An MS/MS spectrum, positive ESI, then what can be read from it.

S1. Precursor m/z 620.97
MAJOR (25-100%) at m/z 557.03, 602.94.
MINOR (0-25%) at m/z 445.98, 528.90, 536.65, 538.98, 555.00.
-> Likely inorganic or metal-containing ion. Estimated probability 0.65. Eluted at 9.5 min.

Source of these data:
Species: Microcystis aeruginosa
Instrument: LCQ Classic
Dataset: Microcystis aeruginosa
Keywords: proteomics
